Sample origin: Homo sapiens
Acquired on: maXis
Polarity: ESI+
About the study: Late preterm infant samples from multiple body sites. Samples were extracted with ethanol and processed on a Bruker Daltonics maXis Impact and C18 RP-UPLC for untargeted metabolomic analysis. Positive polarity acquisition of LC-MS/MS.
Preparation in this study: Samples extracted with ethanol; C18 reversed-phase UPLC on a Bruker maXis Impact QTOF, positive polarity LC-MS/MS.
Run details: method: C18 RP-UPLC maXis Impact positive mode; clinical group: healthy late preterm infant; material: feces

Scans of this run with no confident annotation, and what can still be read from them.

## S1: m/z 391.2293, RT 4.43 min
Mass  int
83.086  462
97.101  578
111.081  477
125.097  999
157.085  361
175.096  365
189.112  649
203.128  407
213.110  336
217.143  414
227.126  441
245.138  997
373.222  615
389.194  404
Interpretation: Best ion formula, uncertain: C19H35O8+.
Annotated peaks: 373.222 = C19H33O7+ (loss of H2O) | 245.138 = C12H21O5+ (loss of C7H14O3) | 227.126 = C12H19O4+ (loss of C7H16O4) | 217.143 = C11H21O4+ (loss of C8H14O4) | 213.110 = C11H17O4+ (loss of C8H18O4) | 203.128 = C10H19O4+ (loss of C9H16O4) | 189.112 = C9H17O4+ | 175.096 = C8H15O4+ | 157.085 = C8H13O3+ | 125.097 = C8H13O+ | 111.081 = C7H11O+ | 97.101 = C7H13+ | 83.086 = C6H11+

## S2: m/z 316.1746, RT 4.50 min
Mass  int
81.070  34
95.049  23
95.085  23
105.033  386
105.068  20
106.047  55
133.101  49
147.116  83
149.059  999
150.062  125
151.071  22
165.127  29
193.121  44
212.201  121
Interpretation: Likely 2-[2-[2-(2-hydroxyethoxy)ethoxy]ethoxy]ethyl benzoate, O=C(OCCOCCOCCOCCO)c1ccccc1 (C15H22O6, [M+NH4]+).
Annotated peaks: 193.121 = C12H17O2+ (loss of C3H9NO4) | 149.059 = C9H9O2+ (loss of C6H17NO4) | 147.116 = C11H15+ (loss of C4H11NO6) | 133.101 = C10H13+ (loss of C5H13NO6) | 105.033 = C7H5O+ benzoyl
Chance of each structure for C15H22O6 [M+NH4]+: 2-[2-[2-(2-hydroxyethoxy)ethoxy]ethoxy]ethyl benzoate, O=C(OCCOCCOCCOCCO)c1ccccc1: 0.76 | none of these: 0.24

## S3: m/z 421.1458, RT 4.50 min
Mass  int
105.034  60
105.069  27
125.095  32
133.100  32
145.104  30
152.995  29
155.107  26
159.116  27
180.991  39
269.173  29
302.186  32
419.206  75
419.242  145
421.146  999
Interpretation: Best ion formula, uncertain: C19H26NaO9+. This scan alone may not settle the call.
Annotated peaks: 421.146 = precursor | 159.116 = C12H15+ | 155.107 = C9H15O2+ | 105.069 = C8H9+ | 105.034 = C7H5O+

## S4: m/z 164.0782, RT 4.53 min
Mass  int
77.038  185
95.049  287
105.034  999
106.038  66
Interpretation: Composition C10H11O2+; not identified further. What was isolated is the M+1 isotope of that ion.

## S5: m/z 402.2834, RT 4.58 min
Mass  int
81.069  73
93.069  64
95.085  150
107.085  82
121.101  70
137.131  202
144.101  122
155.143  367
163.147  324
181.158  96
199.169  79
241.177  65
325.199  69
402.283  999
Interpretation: C21H40NO6+; most likely C21H39NO6 as [M+H]+. No structure assigned.
Annotated peaks: 402.283 = precursor | 325.199 = C18H29O5+ (loss of C3H11NO) | 241.177 = C14H25O3+ (loss of C7H15NO3) | 199.169 = C12H23O2+ | 181.158 = C12H21O+ | 163.147 = C12H19+ | 155.143 = C10H19O+ | 144.101 = C7H14NO2+ | 137.131 = C10H17+ | 121.101 = C9H13+ | 107.085 = C8H11+ | 95.085 = C7H11+ | 93.069 = C7H9+ | 81.069 = C6H9+

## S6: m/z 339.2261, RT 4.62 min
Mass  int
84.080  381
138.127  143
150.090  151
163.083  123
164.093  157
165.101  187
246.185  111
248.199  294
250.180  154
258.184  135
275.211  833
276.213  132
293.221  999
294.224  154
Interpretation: C18H31N2O4+; most likely C18H30N2O4 as [M+H]+. No structure assigned.
Annotated peaks: 293.221 = C17H29N2O2+ (loss of CH2O2) | 275.211 = C17H27N2O+ (loss of CH2O2 + H2O) | 258.184 = C17H24NO+ (loss of CH7NO3) | 250.180 = C15H24NO2+ (loss of C3H7NO2) | 248.199 = C16H26NO+ (loss of C2H5NO3) | 246.185 = C16H24NO+ (loss of C2H7NO3) | 165.101 = C9H13N2O+ (loss of C9H18O3) | 164.093 = C6H14NO4+ (loss of C12H17N) | 150.090 = C9H12NO+ (loss of C9H19NO3) | 138.127 = C9H16N+ | 84.080 = C5H10N+

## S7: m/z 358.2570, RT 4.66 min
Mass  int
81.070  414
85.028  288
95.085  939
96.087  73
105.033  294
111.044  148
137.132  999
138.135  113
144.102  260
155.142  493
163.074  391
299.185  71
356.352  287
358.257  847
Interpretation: C19H36NO5+; most likely C19H35NO5 as [M+H]+. No structure assigned.
Annotated peaks: 358.257 = precursor | 299.185 = C16H27O5+ (loss of C3H9N) | 163.074 = C10H11O2+ (loss of C9H25NO3) | 155.142 = C10H19O+ | 144.102 = C7H14NO2+ | 137.132 = C10H17+ | 111.044 = C6H7O2+ | 105.033 = C7H5O+ | 95.085 = C7H11+ | 85.028 = C4H5O2+ | 81.070 = C6H9+

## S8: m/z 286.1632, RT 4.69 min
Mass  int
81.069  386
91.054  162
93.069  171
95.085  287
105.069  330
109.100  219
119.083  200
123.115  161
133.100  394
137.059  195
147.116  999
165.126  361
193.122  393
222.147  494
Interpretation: A weak lead: FA 12:2;O2 amide of glycine, C14H23NO5, [M+H]+.
Annotated peaks: 222.147 = C13H20NO2+ (loss of CH2O2 + H2O) | 193.122 = C12H17O2+ (loss of C2H7NO3) | 165.126 = C11H17O+ (loss of C3H7NO4) | 147.116 = C11H15+ (loss of C3H9NO5) | 137.059 = C8H9O2+ (loss of C6H15NO3) | 133.100 = C10H13+ (loss of C4H11NO5) | 123.115 = C9H15+ (loss of C5H9NO5) | 109.100 = C8H13+ (loss of C6H11NO5) | 105.069 = C8H9+ (loss of C6H15NO5) | 95.085 = C7H11+ (loss of C7H13NO5) | 93.069 = C7H9+ (loss of C7H15NO5) | 91.054 = C7H7+ (loss of C7H17NO5) | 81.069 = C6H9+

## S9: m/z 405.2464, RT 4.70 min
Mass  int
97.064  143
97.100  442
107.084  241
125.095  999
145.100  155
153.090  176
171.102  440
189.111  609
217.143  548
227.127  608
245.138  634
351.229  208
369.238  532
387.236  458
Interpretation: Best ion formula, uncertain: C20H37O8+.
Annotated peaks: 387.236 = C20H35O7+ (loss of H2O) | 245.138 = C12H21O5+ (loss of C8H16O3) | 227.127 = C12H19O4+ (loss of C8H18O4) | 217.143 = C11H21O4+ (loss of C9H16O4) | 189.111 = C9H17O4+ | 171.102 = C9H15O3+ | 153.090 = C9H13O2+ | 145.100 = C11H13+ | 125.095 = C8H13O+ | 107.084 = C8H11+ | 97.100 = C7H13+ | 97.064 = C6H9O+

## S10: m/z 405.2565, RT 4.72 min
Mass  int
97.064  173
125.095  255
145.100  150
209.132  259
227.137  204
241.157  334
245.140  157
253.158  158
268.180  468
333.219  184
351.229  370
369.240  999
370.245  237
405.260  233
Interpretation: Ranked ion formulas (unconfirmed): C19H37N2O7+ (92% of fragment height). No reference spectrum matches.

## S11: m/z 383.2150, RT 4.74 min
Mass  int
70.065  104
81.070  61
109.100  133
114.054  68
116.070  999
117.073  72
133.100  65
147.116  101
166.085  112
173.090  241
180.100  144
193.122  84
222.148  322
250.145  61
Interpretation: C19H31N2O6+; most likely C19H30N2O6 as [M+H]+. No structure assigned. Class: Carboxylic acids and derivatives. This scan alone may not settle the call.
Annotated peaks: 250.145 = C14H20NO3+ (loss of C5H11NO3) | 222.148 = C13H20NO2+ (loss of C6H11NO4) | 193.122 = C12H17O2+ (loss of C7H14N2O4) | 180.100 = C10H14NO2+ | 173.090 = C7H13N2O3+ | 166.085 = C9H12NO2+ | 147.116 = C11H15+ | 133.100 = C10H13+ | 116.070 = C5H10NO2+ | 114.054 = C5H8NO2+ | 109.100 = C8H13+ | 81.070 = C6H9+ | 70.065 = C4H8N+

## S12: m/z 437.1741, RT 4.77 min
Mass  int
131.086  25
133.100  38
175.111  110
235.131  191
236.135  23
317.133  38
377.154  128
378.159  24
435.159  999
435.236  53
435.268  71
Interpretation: C20H30NaO9+; most likely C20H30O9 as [M+Na]+. No structure assigned.

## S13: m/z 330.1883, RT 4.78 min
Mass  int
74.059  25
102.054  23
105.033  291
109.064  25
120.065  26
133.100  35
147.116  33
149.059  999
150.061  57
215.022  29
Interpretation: [M+NH4]+ of C16H24O6; best candidate, uncertain: 2-[2-[2-(2-methoxyethoxy)ethoxy]ethoxy]ethyl benzoate, COCCOCCOCCOCCOC(=O)c1ccccc1.
Annotated peaks: 149.059 = C9H9O2+ (loss of C7H19NO4) | 105.033 = C7H5O+
Chance of each structure for C16H24O6 [M+NH4]+: 2-[2-[2-(2-methoxyethoxy)ethoxy]ethoxy]ethyl benzoate, COCCOCCOCCOCCOC(=O)c1ccccc1: 0.61 | none of these: 0.39

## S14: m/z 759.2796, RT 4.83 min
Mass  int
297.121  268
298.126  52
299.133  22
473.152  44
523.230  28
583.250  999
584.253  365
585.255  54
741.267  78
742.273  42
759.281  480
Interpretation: C39H43N4O12+; most likely C39H42N4O12 as [M+H]+. No structure assigned.

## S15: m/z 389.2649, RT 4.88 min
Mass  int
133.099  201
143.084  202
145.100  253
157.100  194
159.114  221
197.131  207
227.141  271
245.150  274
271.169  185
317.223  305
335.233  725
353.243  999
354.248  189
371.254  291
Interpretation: [M+H-H2O]+ of C24H38O5; best candidate, uncertain: 7-Ketodeoxycholic acid, CC(CCC(=O)O)C1CCC2C3C(=O)CC4CC(O)CCC4(C)C3CC(O)C12C.
Annotated peaks: 371.254 = C24H35O3+ (loss of H2O) | 353.243 = C24H33O2+ (loss of 2 H2O) | 335.233 = C24H31O+ (loss of 3 H2O) | 317.223 = C24H29+ (loss of H8O4) | 271.169 = C18H23O2+ (loss of C6H14O2) | 245.150 = C16H21O2+ (loss of C8H16O2) | 227.141 = C16H19O+ (loss of C8H18O3) | 197.131 = C15H17+ (loss of C9H20O4) | 157.100 = C12H13+ | 145.100 = C11H13+ | 143.084 = C11H11+ | 133.099 = C10H13+
Chance of each structure: 7-Ketodeoxycholic acid, CC(CCC(=O)O)C1CCC2C3C(=O)CC4CC(O)CCC4(C)C3CC(O)C12C as [M+H-H2O]+: 0.52 | CC(CCC(=O)O)C1CCC2C3=CCC4CC(O)CCC4(C)C3=CC(O)C21C as [M+H]+: 0.04 | none of these: 0.44

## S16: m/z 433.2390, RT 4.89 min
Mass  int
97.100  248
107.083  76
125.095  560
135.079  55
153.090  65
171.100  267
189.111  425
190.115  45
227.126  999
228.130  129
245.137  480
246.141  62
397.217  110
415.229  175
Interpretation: Best ion formula, uncertain: C21H37O9+.
Annotated peaks: 415.229 = C21H35O8+ (loss of H2O) | 397.217 = C21H33O7+ (loss of 2 H2O) | 245.137 = C12H21O5+ (loss of C9H16O4) | 227.126 = C12H19O4+ | 189.111 = C9H17O4+ | 171.100 = C9H15O3+ | 153.090 = C9H13O2+ | 135.079 = C9H11O+ | 125.095 = C8H13O+ | 97.100 = C7H13+

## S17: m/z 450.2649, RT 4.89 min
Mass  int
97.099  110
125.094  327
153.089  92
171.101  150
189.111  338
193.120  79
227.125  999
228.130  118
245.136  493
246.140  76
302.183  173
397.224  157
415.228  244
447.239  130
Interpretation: Best ion formula, uncertain: C21H40NO9+.
Annotated peaks: 415.228 = C21H35O8+ (loss of H2O + NH3) | 397.224 = C21H33O7+ (loss of 2 H2O + NH3) | 245.136 = C12H21O5+ | 227.125 = C12H19O4+ | 193.120 = C12H17O2+ | 189.111 = C9H17O4+ | 171.101 = C9H15O3+ | 153.089 = C9H13O2+ | 125.094 = C8H13O+

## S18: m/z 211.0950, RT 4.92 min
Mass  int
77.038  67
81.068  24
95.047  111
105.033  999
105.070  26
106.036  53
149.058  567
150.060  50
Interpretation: Likely 2-(2-Hydroxyethoxy)ethyl benzoate, O=C(OCCOCCO)c1ccccc1 (C11H14O4, [M+H]+). Class: Benzene and substituted derivatives.
Annotated peaks: 149.058 = C9H9O2+ (loss of C2H6O2) | 105.033 = C7H5O+ benzoyl | 95.047 = C6H7O+ (loss of C5H8O3) | 77.038 = C6H5+ phenyl
Chance of each structure for C11H14O4 [M+H]+: 2-(2-Hydroxyethoxy)ethyl benzoate, O=C(OCCOCCO)c1ccccc1: 0.75 | none of these: 0.25

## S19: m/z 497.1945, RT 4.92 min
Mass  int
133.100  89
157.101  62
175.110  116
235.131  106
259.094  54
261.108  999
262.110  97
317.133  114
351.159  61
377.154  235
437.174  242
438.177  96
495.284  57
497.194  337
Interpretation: Reads as metal adduct ion.

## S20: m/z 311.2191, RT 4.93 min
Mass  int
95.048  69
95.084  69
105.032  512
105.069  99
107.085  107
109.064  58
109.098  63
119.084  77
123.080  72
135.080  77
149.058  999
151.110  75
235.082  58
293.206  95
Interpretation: C18H31O4+; most likely C18H30O4 as [M+H]+. No structure assigned.
Annotated peaks: 151.110 = C10H15O+ (loss of C8H16O3) | 149.058 = C9H9O2+ (loss of C9H22O2) | 135.080 = C9H11O+ (loss of C9H20O3) | 123.080 = C8H11O+ (loss of C10H20O3) | 119.084 = C9H11+ (loss of C9H20O4) | 109.064 = C7H9O+ | 107.085 = C8H11+ | 105.069 = C8H9+ | 105.032 = C7H5O+ | 95.084 = C7H11+ | 95.048 = C6H7O+

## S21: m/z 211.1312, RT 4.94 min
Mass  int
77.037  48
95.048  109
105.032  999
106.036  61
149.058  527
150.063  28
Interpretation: C12H19O3+; most likely C12H18O3 as [M+H]+. No structure assigned. This scan alone may not settle the call.
Annotated peaks: 149.058 = C9H9O2+ (loss of C3H10O) | 105.032 = C7H5O+ (loss of C5H14O2) | 95.048 = C6H7O+ (loss of C6H12O2) | 77.037 = C6H5+ (loss of C6H14O3)

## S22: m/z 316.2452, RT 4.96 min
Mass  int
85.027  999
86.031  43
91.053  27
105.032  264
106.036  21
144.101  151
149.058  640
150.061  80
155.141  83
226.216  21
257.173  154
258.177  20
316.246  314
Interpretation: Composition C17H34NO4+; not identified further. Class: Fatty Acyls. This scan alone may not settle the call.
Annotated peaks: 316.246 = precursor | 257.173 = C14H25O4+ (loss of C3H9N) | 155.141 = C10H19O+ (loss of C7H15NO3) | 149.058 = C9H9O2+ (loss of C8H25NO2) | 144.101 = C7H14NO2+ (loss of C10H20O2) | 105.032 = C7H5O+ | 85.027 = C4H5O2+

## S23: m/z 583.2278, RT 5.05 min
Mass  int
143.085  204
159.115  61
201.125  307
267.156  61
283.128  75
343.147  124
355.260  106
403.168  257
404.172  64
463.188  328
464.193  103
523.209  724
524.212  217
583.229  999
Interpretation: Neutral losses: C2H4O2 to 523.209, C6H12O6 to 403.168. No confident formula. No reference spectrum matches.

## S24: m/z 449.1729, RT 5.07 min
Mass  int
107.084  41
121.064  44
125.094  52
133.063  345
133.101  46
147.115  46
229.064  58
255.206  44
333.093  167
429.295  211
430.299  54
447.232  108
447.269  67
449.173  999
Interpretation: Best ion formula, uncertain: C21H30NaO9+. This scan alone may not settle the call.
Annotated peaks: 449.173 = precursor | 333.093 = C15H18NaO7+ (loss of C6H12O2) | 133.101 = C10H13+ | 133.063 = C7H10NaO+

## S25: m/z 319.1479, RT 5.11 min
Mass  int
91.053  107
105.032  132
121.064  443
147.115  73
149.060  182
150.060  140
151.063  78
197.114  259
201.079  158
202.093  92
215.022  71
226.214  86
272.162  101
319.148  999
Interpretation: C16H24NaO5+; most likely C16H24O5 as [M+Na]+. No structure assigned. Class: Benzene and substituted derivatives. This scan alone may not settle the call.
Annotated peaks: 319.148 = precursor | 197.114 = C9H18NaO3+ (loss of C7H6O2) | 149.060 = C9H9O2+ (loss of C7H15NaO3)
Chance of each structure for C16H24O5 [M+Na]+: 2-[2-(2-propoxyethoxy)ethoxy]ethyl benzoate, CCCOCCOCCOCCOC(=O)c1ccccc1 (in silico): 0.11 | 2-[2-(2-propan-2-yloxyethoxy)ethoxy]ethyl benzoate, CC(C)OCCOCCOCCOC(=O)c1ccccc1: 0.10 | none of these: 0.79

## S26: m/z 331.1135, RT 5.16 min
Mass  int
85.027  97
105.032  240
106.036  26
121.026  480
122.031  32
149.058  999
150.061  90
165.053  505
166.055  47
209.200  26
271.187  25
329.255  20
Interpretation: C18H19O6+; most likely C18H18O6 as [M+H]+. No structure assigned.
Annotated peaks: 165.053 = C9H9O3+ (loss of C9H10O3) | 149.058 = C9H9O2+ (loss of C9H10O4) | 121.026 = C7H5O2+ | 105.032 = C7H5O+ | 85.027 = C4H5O2+
Chance of each structure for C18H18O6 [M+H]+: O=C(OCCOCCOC(=O)c1ccc(O)cc1)c1ccccc1 (in silico): 0.16 | O=C(OCCOCCOC(=O)c1ccccc1O)c1ccccc1 (in silico): 0.03 | none of these: 0.81

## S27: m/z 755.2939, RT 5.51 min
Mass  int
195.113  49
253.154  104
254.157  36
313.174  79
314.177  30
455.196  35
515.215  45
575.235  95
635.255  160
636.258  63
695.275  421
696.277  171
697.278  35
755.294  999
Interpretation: Neutral losses: C2H4O2 to 695.275, C6H12O6 to 575.235. No confident formula. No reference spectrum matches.

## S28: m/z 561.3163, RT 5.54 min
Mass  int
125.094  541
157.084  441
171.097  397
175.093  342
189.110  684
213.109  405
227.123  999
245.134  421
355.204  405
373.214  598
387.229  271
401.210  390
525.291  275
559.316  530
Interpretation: Best ion formula, uncertain: C33H46NaO6+. This ion alone may not settle the call.
Annotated peaks: 401.210 = C25H30NaO3+ (loss of C8H16O3) | 355.204 = C24H28NaO+ | 227.123 = C10H20NaO4+ | 189.110 = C9H17O4+ | 171.097 = C7H16NaO3+ | 157.084 = C6H14NaO3+ | 125.094 = C6H14NaO+

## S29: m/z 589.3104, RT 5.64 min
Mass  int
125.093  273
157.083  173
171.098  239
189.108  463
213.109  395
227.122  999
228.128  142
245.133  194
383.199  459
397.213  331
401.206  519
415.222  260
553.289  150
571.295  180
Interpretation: Neutral losses: H2O to 571.295, 2 H2O to 553.289. No confident formula. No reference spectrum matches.
